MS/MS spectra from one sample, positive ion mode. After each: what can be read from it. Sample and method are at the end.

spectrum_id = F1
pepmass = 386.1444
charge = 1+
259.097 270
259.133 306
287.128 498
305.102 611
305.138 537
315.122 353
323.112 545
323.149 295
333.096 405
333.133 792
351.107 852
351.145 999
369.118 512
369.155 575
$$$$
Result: No annotation. Observed at 226 s.

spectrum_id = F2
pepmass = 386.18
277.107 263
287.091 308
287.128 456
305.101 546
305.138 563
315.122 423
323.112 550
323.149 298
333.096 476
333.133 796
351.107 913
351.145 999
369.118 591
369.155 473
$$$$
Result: No confident match or formula. Observed at 227 s.

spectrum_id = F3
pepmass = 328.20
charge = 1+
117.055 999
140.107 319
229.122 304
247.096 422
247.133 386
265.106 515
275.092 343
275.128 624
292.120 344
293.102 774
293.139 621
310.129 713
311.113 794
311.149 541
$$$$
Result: Small ions: 140.107 C8H14NO+, 117.055 C5H9O3+. Observed at 228 s.

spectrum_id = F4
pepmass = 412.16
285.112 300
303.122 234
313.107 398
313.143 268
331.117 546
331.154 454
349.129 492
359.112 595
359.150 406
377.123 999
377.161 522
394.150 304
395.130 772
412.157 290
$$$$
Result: Unassigned. Observed at 229 s.

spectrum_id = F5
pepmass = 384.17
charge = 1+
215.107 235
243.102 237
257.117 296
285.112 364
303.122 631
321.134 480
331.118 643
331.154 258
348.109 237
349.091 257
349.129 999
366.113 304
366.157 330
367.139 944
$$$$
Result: Not annotated. Observed at 230 s.

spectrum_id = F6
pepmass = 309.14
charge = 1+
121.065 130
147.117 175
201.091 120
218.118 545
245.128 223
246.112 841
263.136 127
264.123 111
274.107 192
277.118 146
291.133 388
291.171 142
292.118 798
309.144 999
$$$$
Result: Reads as calcium adduct ion (CaC10H27N3O3S+). Observed at 230 s.

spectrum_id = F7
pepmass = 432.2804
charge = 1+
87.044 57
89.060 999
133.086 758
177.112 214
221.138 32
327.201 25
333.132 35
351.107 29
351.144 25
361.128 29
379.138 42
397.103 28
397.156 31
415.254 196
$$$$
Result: Small ions: 133.086 C6H13O3+, 89.060 C4H9O2+, 87.044 C4H7O2+. Observed at 231 s.

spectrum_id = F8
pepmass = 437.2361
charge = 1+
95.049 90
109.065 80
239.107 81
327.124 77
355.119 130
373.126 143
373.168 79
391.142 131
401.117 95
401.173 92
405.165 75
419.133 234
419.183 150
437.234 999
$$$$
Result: Small ions: 109.065 C7H9O+, 95.049 C6H7O+. Observed at 232 s.

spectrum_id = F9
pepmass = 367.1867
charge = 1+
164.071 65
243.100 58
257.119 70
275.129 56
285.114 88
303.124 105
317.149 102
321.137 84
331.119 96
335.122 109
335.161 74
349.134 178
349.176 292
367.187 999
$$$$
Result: No confident match or formula. Observed at 234 s.

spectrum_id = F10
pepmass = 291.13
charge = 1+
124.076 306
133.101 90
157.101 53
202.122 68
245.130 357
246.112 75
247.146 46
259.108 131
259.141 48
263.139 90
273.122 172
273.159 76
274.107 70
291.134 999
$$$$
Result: Small ions: 133.101 C10H13+, 124.076 C7H10NO+. Observed at 234 s.

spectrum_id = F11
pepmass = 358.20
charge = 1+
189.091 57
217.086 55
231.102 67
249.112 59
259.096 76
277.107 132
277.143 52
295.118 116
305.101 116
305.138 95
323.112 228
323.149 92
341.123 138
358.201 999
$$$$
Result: No confident match or formula. Observed at 235 s.

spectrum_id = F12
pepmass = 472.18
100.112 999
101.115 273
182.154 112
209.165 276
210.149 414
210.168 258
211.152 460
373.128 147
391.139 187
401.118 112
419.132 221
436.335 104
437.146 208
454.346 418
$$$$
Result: Small ions: 100.112 C6H14N+. Observed at 235 s.

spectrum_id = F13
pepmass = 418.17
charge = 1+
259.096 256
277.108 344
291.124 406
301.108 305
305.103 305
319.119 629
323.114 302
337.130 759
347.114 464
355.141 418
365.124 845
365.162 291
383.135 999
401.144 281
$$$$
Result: Unassigned. Observed at 235 s.

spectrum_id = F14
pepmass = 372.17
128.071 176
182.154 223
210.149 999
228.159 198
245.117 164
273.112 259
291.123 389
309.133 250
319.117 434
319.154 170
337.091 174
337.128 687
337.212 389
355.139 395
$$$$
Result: Reads as metal adduct ion. Observed at 237 s.

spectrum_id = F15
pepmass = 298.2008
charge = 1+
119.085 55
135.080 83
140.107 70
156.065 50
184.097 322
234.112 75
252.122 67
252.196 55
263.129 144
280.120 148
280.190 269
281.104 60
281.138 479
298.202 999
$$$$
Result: Small ions: 156.065 C7H10NO3+, 140.107 C8H14NO+, 135.080 C9H11O+, 119.085 C9H11+. Observed at 238 s.

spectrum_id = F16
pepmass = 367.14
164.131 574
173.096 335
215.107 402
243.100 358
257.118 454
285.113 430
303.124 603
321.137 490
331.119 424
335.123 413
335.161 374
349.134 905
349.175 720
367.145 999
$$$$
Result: No annotation. Observed at 239 s.

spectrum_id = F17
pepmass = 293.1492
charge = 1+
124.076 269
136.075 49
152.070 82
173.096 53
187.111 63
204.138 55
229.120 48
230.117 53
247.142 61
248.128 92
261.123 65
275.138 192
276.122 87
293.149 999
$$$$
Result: Small ions: 152.070 C8H10NO2+, 136.075 C8H10NO+, 124.076 C7H10NO+. Observed at 241 s.

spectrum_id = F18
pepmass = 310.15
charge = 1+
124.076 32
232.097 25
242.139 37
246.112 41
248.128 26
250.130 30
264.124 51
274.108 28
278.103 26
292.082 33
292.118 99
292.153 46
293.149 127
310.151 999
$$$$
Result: No confident match or formula. Observed at 242 s.

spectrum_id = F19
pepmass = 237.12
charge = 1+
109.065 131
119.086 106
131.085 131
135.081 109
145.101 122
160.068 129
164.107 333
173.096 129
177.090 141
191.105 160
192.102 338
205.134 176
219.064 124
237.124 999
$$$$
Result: Small ions: 164.107 C10H14NO+, 109.065 C7H9O+. Observed at 242 s.

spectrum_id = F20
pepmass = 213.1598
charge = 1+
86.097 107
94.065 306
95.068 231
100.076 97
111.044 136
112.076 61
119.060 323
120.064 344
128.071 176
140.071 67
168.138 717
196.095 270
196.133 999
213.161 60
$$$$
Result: Small ions: 168.138 C10H18NO+, 128.071 C6H10NO2+, 111.044 C6H7O2+, 94.065 C6H8N+, 86.097 C5H12N+. Observed at 243 s.

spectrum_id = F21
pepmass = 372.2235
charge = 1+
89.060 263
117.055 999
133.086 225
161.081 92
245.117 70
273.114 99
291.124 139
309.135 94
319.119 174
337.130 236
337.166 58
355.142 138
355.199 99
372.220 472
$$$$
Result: Small ions: 133.086 C6H13O3+, 117.055 C5H9O3+, 89.060 C4H9O2+. Observed at 245 s.

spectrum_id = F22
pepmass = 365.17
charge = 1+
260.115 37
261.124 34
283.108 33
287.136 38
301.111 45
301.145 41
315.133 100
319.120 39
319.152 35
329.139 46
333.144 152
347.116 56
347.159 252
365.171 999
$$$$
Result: Unknown. Observed at 245 s.

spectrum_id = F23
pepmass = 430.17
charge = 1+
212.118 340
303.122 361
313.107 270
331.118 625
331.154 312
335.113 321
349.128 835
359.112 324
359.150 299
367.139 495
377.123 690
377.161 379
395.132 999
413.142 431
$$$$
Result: Not annotated. Observed at 246 s.

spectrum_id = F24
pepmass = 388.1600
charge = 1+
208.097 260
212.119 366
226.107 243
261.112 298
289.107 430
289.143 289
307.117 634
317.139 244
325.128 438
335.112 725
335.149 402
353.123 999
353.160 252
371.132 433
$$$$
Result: Not annotated. Observed at 247 s.

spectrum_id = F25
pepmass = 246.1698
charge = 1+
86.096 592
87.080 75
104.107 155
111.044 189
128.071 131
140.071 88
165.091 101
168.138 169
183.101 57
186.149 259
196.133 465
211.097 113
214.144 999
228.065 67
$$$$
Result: Small ions: 168.138 C10H18NO+, 128.071 C6H10NO2+, 104.107 C5H14NO+, 87.080 C5H11O+, 86.096 C5H12N+. Observed at 248 s.

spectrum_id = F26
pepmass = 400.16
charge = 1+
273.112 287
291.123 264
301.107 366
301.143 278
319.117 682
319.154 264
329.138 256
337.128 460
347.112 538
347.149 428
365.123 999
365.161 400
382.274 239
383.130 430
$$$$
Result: No annotation. Observed at 249 s.

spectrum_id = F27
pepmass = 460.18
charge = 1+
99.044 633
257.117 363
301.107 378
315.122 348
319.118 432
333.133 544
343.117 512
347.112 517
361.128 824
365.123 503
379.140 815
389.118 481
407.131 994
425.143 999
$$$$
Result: Small ions: 99.044 C5H7O2+. Observed at 249 s.

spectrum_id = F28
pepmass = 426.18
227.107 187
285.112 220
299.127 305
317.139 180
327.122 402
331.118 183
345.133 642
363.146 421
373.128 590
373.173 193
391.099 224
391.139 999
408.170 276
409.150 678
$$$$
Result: Not annotated. Observed at 250 s.

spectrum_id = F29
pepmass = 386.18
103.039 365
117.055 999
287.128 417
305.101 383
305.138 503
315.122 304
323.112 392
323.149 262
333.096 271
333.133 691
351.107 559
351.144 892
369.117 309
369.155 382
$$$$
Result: Small ions: 117.055 C5H9O3+, 103.039 C4H7O3+. Observed at 250 s.

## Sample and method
Source given for the study: environmental samples
Mass spectrometer: Q Exactive
Extract: solid-phase extraction (PPL)
Material: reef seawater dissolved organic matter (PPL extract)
Setting: coral reef, Moorea
Study: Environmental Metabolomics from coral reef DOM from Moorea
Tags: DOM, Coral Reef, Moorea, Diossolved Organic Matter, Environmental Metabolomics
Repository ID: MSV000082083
